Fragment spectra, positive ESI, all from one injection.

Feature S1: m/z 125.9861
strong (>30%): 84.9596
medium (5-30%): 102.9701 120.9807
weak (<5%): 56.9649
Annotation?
Likely calcium adduct ion: CaC3H4NO2+. Confidence 0.65. Retention 70 s.

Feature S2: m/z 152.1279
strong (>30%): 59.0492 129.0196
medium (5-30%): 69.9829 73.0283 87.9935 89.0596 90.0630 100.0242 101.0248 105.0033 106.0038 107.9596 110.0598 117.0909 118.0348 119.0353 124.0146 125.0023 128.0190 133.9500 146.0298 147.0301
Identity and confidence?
Ion formula probably C6H18NO3+. Much of the strong signal is not assigned to this ion. Retention 67 s.

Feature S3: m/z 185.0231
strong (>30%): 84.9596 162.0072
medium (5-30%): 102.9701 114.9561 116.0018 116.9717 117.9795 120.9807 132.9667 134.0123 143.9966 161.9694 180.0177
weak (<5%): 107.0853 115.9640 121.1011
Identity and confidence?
Reads as inorganic or metal-containing ion. Confidence 0.80. Retention 70 s.

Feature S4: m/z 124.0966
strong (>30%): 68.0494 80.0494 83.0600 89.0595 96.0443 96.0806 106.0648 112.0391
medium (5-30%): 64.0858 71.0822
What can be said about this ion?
Losses from the precursor: H2O + NH3 to 89.0595. Retention 67 s.

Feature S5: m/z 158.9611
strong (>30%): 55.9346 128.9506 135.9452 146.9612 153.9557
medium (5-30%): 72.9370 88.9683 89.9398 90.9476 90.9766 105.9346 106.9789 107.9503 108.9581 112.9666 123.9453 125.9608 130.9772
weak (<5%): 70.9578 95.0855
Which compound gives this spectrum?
Reads as inorganic or metal-containing ion. Confidence 0.80. Retention 67 s.

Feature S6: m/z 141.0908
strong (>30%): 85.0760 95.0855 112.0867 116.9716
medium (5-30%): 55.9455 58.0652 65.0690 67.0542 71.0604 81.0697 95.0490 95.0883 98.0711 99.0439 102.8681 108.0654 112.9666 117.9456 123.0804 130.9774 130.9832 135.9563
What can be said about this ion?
Ion C8H13O2+, likely [M+H]+ of C8H12O2; structure open. Retention 65 s.

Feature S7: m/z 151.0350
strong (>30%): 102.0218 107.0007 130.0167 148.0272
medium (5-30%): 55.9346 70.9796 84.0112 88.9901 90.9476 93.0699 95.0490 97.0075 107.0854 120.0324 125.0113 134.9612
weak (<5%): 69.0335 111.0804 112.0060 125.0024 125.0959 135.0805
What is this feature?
Low-mass fragments fit 95.0490 C6H7O+. Retention 72 s.

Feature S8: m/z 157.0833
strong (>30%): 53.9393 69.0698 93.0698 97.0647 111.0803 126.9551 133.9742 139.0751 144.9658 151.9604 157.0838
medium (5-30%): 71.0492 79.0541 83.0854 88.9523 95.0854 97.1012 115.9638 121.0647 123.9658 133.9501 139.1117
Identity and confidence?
Ion formula probably C6H14NaO3+. This ion alone may not settle the call. Much of the strong signal is not assigned to this ion. Retention 65 s.

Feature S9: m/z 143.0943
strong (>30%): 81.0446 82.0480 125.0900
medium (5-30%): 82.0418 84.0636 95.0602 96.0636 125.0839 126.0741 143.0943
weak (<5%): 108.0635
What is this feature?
Losses from the precursor: H2O to 125.0839. Low-mass fragments fit 95.0602 C5H7N2+, 81.0446 C4H5N2+. Retention 73 s.

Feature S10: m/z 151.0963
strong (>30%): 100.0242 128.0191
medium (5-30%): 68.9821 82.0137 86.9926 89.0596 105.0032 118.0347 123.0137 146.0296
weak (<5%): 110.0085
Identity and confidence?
Ion C6H15O4+, likely [M+H]+ of C6H14O4; structure open. Much of the strong signal is not assigned to this ion. Retention 73 s.

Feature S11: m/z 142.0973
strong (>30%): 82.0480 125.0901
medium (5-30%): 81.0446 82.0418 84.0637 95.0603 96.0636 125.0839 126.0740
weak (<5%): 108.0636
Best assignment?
Ion formula probably C6H12N3O+. Much of the strong signal is not assigned to this ion. Retention 71 s.

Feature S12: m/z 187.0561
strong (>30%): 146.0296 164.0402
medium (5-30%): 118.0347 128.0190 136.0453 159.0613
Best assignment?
Likely magnesium adduct ion: MgC5H11N2O4+. Confidence 0.79. Retention 69 s.

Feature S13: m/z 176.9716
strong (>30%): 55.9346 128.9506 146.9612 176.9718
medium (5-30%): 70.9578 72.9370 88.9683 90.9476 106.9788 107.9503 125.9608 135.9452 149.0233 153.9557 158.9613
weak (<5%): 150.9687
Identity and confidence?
Reads as inorganic or metal-containing ion. Confidence 0.80. Retention 66 s.

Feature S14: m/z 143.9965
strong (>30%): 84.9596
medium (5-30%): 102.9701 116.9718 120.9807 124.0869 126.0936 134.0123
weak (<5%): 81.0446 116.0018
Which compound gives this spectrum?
Reads as inorganic or metal-containing ion. Confidence 0.80. Retention 73 s.

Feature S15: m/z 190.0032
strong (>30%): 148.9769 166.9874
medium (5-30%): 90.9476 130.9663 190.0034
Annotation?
Reads as inorganic or metal-containing ion. Confidence 0.80. Retention 59 s.

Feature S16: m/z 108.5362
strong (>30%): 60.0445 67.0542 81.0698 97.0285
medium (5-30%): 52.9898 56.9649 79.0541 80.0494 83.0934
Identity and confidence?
No annotation. Retention 72 s.

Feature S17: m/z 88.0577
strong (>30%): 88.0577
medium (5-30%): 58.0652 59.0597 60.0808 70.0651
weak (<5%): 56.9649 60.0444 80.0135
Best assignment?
Unassigned. Retention 66 s.

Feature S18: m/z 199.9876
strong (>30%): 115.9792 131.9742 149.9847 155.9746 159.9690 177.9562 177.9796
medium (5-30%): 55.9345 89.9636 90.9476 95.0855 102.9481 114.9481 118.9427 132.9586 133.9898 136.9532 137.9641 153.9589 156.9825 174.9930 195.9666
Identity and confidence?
Reads as inorganic or metal-containing ion. Confidence 0.80. Retention 61 s.

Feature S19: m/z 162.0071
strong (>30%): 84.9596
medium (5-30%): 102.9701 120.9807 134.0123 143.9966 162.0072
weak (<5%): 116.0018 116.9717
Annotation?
Reads as inorganic or metal-containing ion. Confidence 0.80. Retention 70 s.

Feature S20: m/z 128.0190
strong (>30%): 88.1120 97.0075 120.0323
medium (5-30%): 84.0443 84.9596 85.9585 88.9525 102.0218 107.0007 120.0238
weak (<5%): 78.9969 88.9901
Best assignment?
No annotation. Retention 70 s.

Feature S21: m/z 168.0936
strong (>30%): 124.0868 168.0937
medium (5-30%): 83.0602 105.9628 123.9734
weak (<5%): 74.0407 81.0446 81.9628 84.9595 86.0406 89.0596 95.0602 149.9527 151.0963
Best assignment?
Not annotated. Retention 72 s.

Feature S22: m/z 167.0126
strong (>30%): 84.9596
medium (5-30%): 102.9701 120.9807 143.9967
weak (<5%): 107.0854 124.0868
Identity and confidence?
Reads as inorganic or metal-containing ion. Confidence 0.80. Retention 70 s.

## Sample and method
Organism or sample type: Komagataella phaffii
Acquired on: Q Exactive HF
Study design: Untargeted LC-MS/MS metabolomics of the yeast Komagataella phaffii measured in positive ion mode on a reverse phase column. The runs are three replicate injections with no treatment groups.
Preparation in this study: Acquity HSS T3 reverse phase column (2.1 x 150 mm, 1.8 um); A: water 0.1% formic acid, B: 95% acetonitrile; Q Exactive HF, DDA, positive mode.
Method: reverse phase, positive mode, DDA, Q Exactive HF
Study: Komagataella phaffii metabolites RP ACN
